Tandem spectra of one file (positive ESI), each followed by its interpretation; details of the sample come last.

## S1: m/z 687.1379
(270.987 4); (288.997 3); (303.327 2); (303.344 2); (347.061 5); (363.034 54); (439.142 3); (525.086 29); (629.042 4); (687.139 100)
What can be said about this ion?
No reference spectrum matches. No formula scored well. Mass differences fit C6H10O5 to 525.086, C12H20O10 to 363.034. Retention time: 0.8 min.

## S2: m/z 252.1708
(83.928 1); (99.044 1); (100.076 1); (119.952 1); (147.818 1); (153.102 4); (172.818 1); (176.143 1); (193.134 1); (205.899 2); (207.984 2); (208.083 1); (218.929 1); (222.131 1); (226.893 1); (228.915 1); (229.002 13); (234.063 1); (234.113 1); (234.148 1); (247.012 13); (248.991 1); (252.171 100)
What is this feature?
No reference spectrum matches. No formula scored well. Low-mass fragments fit 100.076 C5H10NO+, 99.044 C5H7O2+. Retention time: 1.2 min.

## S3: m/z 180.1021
(122.060 1) [C7H8NO+ (C3H6O lost)]; (134.097 1) [C9H12N+ (CH2O2 lost)]; (137.084 1) [C8H11NO+•]; (138.091 1) [C8H12NO+ (C2H2O lost)]; (139.988 1); (152.071 1) [C8H10NO2+ (C2H4 lost)]; (162.092 3) [C10H12NO+ (H2O lost)]; (165.078 1) [C9H11NO2+•]; (174.985 4); (180.102 100) [precursor]
Annotation?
Likely formula C10H13NO2 ([M+H]+, ion C10H14NO2+). Retention time: 1.4 min.

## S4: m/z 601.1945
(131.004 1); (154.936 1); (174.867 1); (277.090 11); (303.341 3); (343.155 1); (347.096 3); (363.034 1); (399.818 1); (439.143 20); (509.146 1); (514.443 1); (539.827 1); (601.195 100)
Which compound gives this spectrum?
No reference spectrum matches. No formula scored well. Mass differences fit C6H10O5 to 439.143, C12H20O10 to 277.090. Retention time: 0.8 min.

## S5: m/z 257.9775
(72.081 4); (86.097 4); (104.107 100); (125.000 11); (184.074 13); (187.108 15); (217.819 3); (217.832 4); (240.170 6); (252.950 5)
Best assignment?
Reads as inorganic or metal-containing ion. This scan alone may not settle the call. Retention time: 0.7 min.

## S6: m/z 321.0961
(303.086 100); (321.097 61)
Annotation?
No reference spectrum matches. Formula candidates: C15H14N4NaO3+, score 0.09. Mass differences fit H2O to 303.086. Retention time: 0.8 min.

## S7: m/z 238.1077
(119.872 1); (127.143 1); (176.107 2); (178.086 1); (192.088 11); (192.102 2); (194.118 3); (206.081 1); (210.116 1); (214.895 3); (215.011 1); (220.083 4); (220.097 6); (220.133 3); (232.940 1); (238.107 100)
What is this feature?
Ion formula C12H16NO4+; adduct and structure open. This scan alone may not settle the call. Retention time: 1.4 min.

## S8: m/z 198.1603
(67.087 1); (76.871 1); (85.077 7) [C4H9N2+ (C6H11NO lost)]; (94.864 1); (96.081 1) [C6H10N+ (C4H10N2O lost)]; (99.092 2) [C5H11N2+ (C5H9NO lost)]; (100.076 1) [C5H10NO+ (C5H10N2 lost)]; (110.097 5) [C7H12N+ (C3H8N2O lost)]; (114.092 6) [C6H12NO+ (C4H8N2 lost)]; (135.142 1); (138.128 1) [C9H16N+ (CH4N2O lost)]; (152.143 1); (174.985 13); (180.102 2); (180.138 1); (192.965 1); (198.160 100) [precursor]
What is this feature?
Tentative composition C10H20N3O+. The call may need more than this one scan. Retention time: 1.2 min.

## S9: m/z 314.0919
(86.122 18); (90.089 19); (97.029 76) [C5H5O2+]; (121.868 18); (136.062 100) [C5H6N5+ (C6H10O4S lost)]; (166.072 21) [C6H8N5O+ (C5H8O3S lost)]; (178.072 22) [C7H8N5O+ (C4H8O3S lost)]; (194.862 17); (222.798 27); (236.759 18); (268.203 22); (303.333 52); (314.094 38) [precursor]
Identity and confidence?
Tentatively 5'-Deoxy-5'-(methylsulfinyl)adenosine, C[S+]([O-])CC1OC(n2cnc3c(N)ncnc32)C(O)C1O or a related isomer (C11H15N5O4S, [M+H]+). Retention time: 1.3 min.
Ranked candidates for C11H15N5O4S [M+H]+: 5'-Deoxy-5'-(methylsulfinyl)adenosine, C[S+]([O-])CC1OC(n2cnc3c(N)ncnc32)C(O)C1O: 38% | COC1C(OS)C(CO)OC1n1cnc2c(N)ncnc21: 4% | other: 58%

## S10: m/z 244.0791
(70.066 12) [C4H8N+ (C4H7NaO6 lost)]; (72.045 5) [C3H6NO+ (C5H9NaO5 lost)]; (72.082 9) [C4H10N+ (C4H5NaO6 lost)]; (84.081 6) [C5H10N+ (C3H5NaO6 lost)]; (85.077 8); (86.061 9) [C4H8NO+ (C4H7NaO5 lost)]; (88.076 13) [C4H10NO+ (C4H5NaO5 lost)]; (99.092 5); (100.076 62) [C5H10NO+ (C3H5NaO5 lost)]; (112.076 5) [C6H10NO+ (C2H5NaO5 lost)]; (114.092 100) [C6H12NO+ (C2H3NaO5 lost)]; (115.087 11); (116.071 5) [C5H10NO2+ (C3H5NaO4 lost)]; (128.071 7) [C6H10NO2+ (C2H5NaO4 lost)]; (128.107 21); (129.103 12); (130.087 5) [C6H12NO2+ (C2H3NaO4 lost)]; (130.106 5); (144.102 11); (155.118 6); (160.097 5) [C7H14NO3+ (CHNaO3 lost)]; (184.084 11); (184.145 7); (185.056 9); (185.092 5); (185.165 7); (186.112 13); (198.113 6); (212.139 11); (213.087 5); (226.069 8) [C8H13NNaO5+ (H2O lost)]; (226.107 8); (226.144 13); (226.156 18); (227.176 9); (244.080 50) [precursor]
Best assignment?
Tentative composition C8H15NNaO6+. The call may need more than this one scan. Retention time: 0.8 min.
Ranked candidates for C8H15NO6 [M+Na]+: N-acetylglucosamine, CC(=O)NC1C(O)OC(CO)C(O)C1O: 13% | CN(C=O)C1C(O)OC(CO)C(O)C1O: 7% | N-Acetyl-D-Mannosamine, CC(=O)NC(C=O)C(O)C(O)C(O)CO: 5% | other: 75%

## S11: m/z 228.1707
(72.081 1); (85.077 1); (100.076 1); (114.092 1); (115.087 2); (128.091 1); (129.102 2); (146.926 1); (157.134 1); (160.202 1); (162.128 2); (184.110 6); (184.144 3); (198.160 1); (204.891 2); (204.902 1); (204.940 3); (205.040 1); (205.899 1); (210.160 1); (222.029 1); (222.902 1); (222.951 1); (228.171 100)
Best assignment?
Tentative composition C11H22N3O2+. The call may need more than this one scan. Retention time: 1.1 min.

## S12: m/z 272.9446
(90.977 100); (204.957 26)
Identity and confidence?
Reads as inorganic or metal-containing ion. Retention time: 0.7 min.

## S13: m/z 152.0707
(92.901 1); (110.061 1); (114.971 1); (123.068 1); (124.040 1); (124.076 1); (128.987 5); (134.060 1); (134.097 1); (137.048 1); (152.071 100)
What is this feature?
Ion formula C8H10NO2+; adduct and structure open. Retention time: 1.3 min.

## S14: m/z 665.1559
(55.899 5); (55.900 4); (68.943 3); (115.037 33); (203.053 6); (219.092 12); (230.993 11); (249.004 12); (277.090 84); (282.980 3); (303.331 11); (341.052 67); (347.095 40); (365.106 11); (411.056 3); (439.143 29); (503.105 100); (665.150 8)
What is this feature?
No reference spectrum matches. No formula scored well. Mass differences fit C6H10O5 to 503.105, C12H20O10 to 341.052. Retention time: 0.8 min.

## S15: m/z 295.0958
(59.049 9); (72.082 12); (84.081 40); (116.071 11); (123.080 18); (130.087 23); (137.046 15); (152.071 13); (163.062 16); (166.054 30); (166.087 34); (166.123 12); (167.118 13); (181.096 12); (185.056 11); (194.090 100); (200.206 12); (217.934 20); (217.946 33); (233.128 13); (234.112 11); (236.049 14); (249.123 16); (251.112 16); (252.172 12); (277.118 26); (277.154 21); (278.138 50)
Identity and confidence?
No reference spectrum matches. No formula scored well. Mass differences fit C5H7NO3 to 166.054. Low-mass fragments fit 167.118 C9H15N2O+, 166.123 C10H16NO+, 137.046 C5H5N4O+, 130.087 C6H12NO2+, 116.071 C5H10NO2+, 84.081 C5H10N+, 59.049 C3H7O+. Retention time: 0.8 min.

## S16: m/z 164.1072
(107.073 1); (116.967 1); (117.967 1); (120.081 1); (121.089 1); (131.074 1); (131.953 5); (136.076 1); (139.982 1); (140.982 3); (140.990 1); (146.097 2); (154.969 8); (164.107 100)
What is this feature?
Likely formula C10H13NO ([M+H]+, ion C10H14NO+). Retention time: 1.2 min.

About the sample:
Listed for the study as a whole: Synechococcus, environmental samples
Instrument: Orbitrap QExactive HF
Preparation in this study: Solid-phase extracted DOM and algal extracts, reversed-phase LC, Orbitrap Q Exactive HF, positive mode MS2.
Material: algal extract
Title: DOM Interlab-LCMS 2021 - lab15
MassIVE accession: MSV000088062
